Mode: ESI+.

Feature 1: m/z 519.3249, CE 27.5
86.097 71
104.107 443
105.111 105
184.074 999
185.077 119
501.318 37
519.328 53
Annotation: Small ions: 104.107 C5H14NO+, 86.097 C5H12N+. Possible markers: 104.107 (choline). It comes off at 2.5 min.

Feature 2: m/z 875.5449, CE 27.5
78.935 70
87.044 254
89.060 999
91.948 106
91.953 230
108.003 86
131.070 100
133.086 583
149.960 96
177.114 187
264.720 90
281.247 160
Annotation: Small ions: 89.060 C4H9O2+, 87.044 C4H7O2+. Possible markers: 89.060 (polyethylene glycol unit). It comes off at 2.3 min.

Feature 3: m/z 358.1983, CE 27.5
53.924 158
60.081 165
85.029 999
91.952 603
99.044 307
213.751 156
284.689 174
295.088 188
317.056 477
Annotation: Small ions: 85.029 C4H5O2+, 60.081 C3H10N+. Possible markers: 85.029 (the acylcarnitine marker). It comes off at 1.9 min.

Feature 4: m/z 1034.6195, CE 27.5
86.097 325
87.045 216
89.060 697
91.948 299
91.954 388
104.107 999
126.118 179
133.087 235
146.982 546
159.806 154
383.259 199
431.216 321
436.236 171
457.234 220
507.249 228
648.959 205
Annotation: Small ions: 104.107 C5H14NO+, 89.060 C4H9O2+, 86.097 C5H12N+. Possible markers: 104.107 (choline), 89.060 (polyethylene glycol unit), 86.097 (leucine or isoleucine immonium). It comes off at 2.4 min.

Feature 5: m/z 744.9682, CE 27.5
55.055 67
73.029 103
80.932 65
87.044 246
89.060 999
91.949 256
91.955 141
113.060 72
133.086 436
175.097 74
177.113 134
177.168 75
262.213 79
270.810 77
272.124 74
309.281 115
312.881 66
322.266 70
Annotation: Small ions: 89.060 C4H9O2+, 87.044 C4H7O2+, 73.029 C3H5O2+. Possible markers: 89.060 (polyethylene glycol unit). It comes off at 2.3 min.

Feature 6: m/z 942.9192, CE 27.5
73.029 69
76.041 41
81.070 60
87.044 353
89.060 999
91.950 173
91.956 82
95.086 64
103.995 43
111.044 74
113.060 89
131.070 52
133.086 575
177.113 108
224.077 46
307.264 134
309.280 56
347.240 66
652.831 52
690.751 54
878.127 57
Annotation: Small ions: 89.060 C4H9O2+, 87.044 C4H7O2+, 73.029 C3H5O2+. Possible markers: 89.060 (polyethylene glycol unit). The spectrum may be mixed. It comes off at 2.4 min.

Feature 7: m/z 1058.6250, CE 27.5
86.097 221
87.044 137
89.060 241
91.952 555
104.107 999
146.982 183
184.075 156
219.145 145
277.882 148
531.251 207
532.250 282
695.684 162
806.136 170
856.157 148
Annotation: Small ions: 104.107 C5H14NO+, 89.060 C4H9O2+, 86.097 C5H12N+. Possible markers: 104.107 (choline), 89.060 (polyethylene glycol unit). It comes off at 2.4 min.

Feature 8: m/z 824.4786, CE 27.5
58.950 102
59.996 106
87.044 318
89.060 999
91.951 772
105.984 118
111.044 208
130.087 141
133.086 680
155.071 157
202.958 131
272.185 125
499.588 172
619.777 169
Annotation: Small ions: 89.060 C4H9O2+, 87.044 C4H7O2+. Possible markers: 89.060 (polyethylene glycol unit). It comes off at 1.5 min.

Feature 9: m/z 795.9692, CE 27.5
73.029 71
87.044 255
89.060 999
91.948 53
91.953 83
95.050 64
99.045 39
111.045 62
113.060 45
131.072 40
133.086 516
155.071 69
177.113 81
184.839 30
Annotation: Small ions: 89.060 C4H9O2+, 87.044 C4H7O2+, 73.029 C3H5O2+. Possible markers: 89.060 (polyethylene glycol unit). The spectrum may be mixed. It comes off at 1.5 min.

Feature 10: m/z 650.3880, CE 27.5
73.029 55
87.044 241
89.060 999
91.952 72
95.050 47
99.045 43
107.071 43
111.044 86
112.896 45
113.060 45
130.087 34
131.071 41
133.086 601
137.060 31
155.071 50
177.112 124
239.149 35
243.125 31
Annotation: Likely multiply charged ion. This ion alone may not settle the call. Estimated probability 0.90. It comes off at 1.3 min.

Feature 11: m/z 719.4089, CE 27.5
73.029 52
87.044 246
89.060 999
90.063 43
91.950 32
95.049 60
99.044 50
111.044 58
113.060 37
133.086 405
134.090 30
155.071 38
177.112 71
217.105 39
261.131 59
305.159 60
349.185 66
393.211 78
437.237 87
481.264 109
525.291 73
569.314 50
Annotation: Small ions: 89.060 C4H9O2+, 87.044 C4H7O2+, 73.029 C3H5O2+. Possible markers: 89.060 (polyethylene glycol unit). It comes off at 1.3 min.

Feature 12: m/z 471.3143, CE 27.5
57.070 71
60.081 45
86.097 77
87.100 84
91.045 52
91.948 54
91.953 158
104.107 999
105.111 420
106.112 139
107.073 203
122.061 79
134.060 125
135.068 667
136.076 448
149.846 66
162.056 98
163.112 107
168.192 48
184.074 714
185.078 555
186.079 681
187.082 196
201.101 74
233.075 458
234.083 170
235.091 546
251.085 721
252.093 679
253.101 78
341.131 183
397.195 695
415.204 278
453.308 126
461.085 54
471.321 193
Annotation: Small ions: 104.107 C5H14NO+, 86.097 C5H12N+, 57.070 C4H9+. Possible markers: 104.107 (choline). The spectrum may be mixed. It comes off at 2.3 min.

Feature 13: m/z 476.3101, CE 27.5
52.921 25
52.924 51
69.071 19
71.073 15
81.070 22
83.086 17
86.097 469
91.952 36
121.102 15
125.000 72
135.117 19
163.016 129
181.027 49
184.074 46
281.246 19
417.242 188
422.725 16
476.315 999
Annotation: Small ions: 86.097 C5H12N+. Tentative formulas, best first: C24H47NO6P+ (81% of fragment height); C22H48NNaO6P+ (81% of fragment height). It comes off at 2.4 min.

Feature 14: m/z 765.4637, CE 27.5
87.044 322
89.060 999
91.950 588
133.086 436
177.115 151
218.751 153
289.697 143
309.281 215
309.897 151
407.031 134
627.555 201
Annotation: Small ions: 89.060 C4H9O2+, 87.044 C4H7O2+. Possible markers: 89.060 (polyethylene glycol unit). It comes off at 2.4 min.

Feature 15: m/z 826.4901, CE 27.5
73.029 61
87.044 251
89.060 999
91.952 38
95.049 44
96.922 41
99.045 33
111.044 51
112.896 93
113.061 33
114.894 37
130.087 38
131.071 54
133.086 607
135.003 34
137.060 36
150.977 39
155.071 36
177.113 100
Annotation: Likely multiply charged ion. This ion alone may not settle the call. Estimated probability 0.90. The spectrum may be mixed. It comes off at 1.3 min.

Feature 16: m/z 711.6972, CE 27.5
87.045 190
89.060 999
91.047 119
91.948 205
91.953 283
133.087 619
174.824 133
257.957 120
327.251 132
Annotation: Small ions: 89.060 C4H9O2+, 87.045 C4H7O2+. Possible markers: 89.060 (polyethylene glycol unit). It comes off at 2.3 min.

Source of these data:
Instrument: Thermo Q Exactive Orbitrap
Run type: pooled QC
Run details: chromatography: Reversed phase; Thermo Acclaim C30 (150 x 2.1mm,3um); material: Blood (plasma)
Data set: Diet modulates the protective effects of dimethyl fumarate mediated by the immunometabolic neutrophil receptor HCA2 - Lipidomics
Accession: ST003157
